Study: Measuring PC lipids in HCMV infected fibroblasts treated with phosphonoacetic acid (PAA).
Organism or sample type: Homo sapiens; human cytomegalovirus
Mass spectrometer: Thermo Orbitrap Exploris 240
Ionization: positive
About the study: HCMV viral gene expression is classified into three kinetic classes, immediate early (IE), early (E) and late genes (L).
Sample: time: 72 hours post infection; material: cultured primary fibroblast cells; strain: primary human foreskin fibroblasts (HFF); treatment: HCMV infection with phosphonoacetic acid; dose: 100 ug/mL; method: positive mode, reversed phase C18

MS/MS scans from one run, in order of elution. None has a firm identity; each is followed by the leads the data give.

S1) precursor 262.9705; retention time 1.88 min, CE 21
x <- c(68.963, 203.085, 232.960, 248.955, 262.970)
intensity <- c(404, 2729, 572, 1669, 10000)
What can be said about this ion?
Reads as inorganic or metal-containing ion. A better scan would help confirm this. Confidence 0.78.

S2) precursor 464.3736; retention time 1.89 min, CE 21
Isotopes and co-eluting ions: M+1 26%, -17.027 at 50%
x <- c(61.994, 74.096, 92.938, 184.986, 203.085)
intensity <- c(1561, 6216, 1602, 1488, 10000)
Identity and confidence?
Ion formula probably C28H50NO4+. A better scan would help confirm this.

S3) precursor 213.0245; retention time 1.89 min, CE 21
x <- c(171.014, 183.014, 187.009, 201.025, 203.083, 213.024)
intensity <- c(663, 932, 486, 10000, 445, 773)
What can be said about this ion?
Tentative formulas, best first: C6H13O4S2+ 0.53; C9H10ClN2S+ 0.41. If right, neutral C6H12O4S2, [M+H]+. If C6H13O4S2+: peaks explained: 187.009 C4H11O4S2+, 183.014 C5H11O3S2+, 171.014 C4H11O3S2+.

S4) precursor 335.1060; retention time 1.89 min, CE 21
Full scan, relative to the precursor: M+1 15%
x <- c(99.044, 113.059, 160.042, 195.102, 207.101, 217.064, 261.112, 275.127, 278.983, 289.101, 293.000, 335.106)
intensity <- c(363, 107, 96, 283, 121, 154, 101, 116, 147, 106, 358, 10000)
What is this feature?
[M+H]+ of C16H18N2O4S; a weak lead is Penicillin G, CC1(C)SC2C(NC(=O)Cc3ccccc3)C(=O)N2C1C(=O)O or something close to it. Confidence 0.52.
Peaks: 99.044: C5H7O2+ | 113.059: C6H9O2+ | 160.042: C6H10NO2S+ | 195.102: C11H15O3+ | 207.101: C12H15O3+ | 217.064: C8H13N2O3S+ | 261.112: C15H17O4+ (loss of CH2N2S) | 275.127: C16H19O4+ (loss of N2S) | 289.101: C15H17N2O2S+ (loss of CH2O2) | 335.106: C16H19N2O4S+ (precursor)
Possible structures for C16H18N2O4S [M+H]+ (probability): 47% Penicillin G, CC1(C)SC2C(NC(=O)Cc3ccccc3)C(=O)N2C1C(=O)O | 53% not listed

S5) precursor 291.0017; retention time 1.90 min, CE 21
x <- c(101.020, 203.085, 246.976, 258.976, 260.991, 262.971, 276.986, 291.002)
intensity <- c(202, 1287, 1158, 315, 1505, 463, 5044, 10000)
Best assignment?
Reads as inorganic or metal-containing ion. Confidence 0.80.

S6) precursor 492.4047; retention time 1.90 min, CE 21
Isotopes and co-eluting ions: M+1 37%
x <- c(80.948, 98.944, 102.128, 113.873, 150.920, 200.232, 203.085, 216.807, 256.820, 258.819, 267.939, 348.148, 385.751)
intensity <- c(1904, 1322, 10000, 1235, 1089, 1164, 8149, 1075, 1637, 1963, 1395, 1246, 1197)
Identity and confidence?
Ion formula probably C30H54NO4+. A better scan would help confirm this.

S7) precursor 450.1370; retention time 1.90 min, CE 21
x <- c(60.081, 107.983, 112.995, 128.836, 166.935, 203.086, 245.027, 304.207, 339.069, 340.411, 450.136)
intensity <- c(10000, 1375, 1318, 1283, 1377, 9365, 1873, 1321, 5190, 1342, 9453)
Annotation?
Tentative formulas, best first: C19H25NNaO10+ 0.69; C25H24NO5S+ 0.31. If right, neutral C19H25NO10, [M+Na]+. If C19H25NNaO10+: main product ions: 339.069 C13H16NaO9+, 245.027 C7H10NaO8+, 203.086 C16H11+, 60.081 C3H10N+. The spectrum may be mixed.

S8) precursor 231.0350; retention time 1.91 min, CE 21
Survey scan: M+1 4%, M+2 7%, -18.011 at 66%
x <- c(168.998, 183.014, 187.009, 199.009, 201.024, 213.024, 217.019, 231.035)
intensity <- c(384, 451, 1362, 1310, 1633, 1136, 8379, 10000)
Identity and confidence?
Reads as metal adduct ion. Confidence 0.51.

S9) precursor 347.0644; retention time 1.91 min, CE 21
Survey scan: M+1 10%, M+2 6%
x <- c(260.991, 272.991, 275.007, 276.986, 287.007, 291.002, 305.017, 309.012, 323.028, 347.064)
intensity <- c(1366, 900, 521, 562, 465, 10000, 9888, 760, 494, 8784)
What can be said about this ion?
Losses from the precursor: C3H6 to 305.017, C4H8 to 291.002. Tentative formulas, best first: C10H19O11S+ 0.33; C12H16N2O8P+ 0.15.

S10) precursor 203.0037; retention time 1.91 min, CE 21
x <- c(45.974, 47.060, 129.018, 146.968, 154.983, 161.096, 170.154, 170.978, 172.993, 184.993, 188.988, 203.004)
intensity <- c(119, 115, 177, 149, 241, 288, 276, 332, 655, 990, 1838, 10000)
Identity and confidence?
Losses from the precursor: H2O to 184.993, CH2O to 172.993, CH4O to 170.978. Tentative formulas, best first: C6H8N2O2PS+ 0.27.

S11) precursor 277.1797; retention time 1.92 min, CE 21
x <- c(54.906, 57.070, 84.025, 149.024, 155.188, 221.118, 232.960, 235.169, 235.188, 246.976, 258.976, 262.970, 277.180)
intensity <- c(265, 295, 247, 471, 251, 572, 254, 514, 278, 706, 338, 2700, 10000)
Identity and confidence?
No annotation. The spectrum may be mixed.

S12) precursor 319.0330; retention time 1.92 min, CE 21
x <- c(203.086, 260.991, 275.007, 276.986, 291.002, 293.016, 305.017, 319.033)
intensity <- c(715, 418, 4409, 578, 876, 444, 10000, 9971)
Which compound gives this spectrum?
Tentative formulas, best first: C16H16BrO2+ 0.50; C8H15O11S+ 0.41. If C16H16BrO2+: main product ions: 305.017 C15H14BrO2+, 293.016 C14H14BrO2+, 291.002 C14H12BrO2+, 276.986 C13H10BrO2+, 275.007 C14H12BrO+, 260.991 C13H10BrO+, 203.086 C16H11+.

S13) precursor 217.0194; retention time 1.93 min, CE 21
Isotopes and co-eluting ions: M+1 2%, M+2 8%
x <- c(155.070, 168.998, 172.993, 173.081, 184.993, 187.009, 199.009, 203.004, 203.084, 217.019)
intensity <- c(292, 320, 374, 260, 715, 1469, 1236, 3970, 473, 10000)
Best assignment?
Losses from the precursor: H2O to 199.009, CH2O to 187.009, CH4O to 184.993. Tentative formulas, best first: C7H10N2O2PS+ 0.34; C5H13O5S2+ 0.12.

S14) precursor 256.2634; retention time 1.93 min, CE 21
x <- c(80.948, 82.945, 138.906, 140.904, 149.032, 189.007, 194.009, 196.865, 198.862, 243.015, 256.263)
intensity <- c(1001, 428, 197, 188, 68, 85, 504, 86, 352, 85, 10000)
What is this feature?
Ion formula probably C16H34NO+. This ion alone may not settle the call. The spectrum may be mixed.

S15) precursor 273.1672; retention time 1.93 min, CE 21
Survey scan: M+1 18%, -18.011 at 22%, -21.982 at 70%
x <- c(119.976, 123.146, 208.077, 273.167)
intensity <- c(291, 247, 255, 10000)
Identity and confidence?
Ion formula probably C12H26NaO5+. This ion alone may not settle the call.

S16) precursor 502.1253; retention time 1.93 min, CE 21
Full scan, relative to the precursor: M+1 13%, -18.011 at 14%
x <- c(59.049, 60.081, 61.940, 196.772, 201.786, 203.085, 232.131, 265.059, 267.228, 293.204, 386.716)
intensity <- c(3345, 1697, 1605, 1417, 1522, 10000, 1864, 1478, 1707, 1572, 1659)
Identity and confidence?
Tentative formulas, best first: C21H25N3NaO8S+ 0.18.

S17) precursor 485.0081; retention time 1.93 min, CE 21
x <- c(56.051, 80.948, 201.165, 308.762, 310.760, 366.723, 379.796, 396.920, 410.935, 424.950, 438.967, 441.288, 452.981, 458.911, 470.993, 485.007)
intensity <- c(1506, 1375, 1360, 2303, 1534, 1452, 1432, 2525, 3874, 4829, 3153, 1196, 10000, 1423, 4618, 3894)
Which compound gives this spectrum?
Reads as inorganic or metal-containing ion. Confidence 0.80. The spectrum may be mixed.

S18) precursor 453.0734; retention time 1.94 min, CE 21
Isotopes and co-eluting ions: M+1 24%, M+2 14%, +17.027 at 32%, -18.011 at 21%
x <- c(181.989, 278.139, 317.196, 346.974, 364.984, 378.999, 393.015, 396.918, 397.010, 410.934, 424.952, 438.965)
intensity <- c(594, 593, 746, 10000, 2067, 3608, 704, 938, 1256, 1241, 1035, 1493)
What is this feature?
Reads as inorganic or metal-containing ion. Confidence 0.80.

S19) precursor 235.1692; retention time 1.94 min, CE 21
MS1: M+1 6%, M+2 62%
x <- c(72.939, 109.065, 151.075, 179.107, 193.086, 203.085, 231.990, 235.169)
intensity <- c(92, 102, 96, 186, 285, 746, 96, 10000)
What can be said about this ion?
Ion formula probably C15H23O2+.
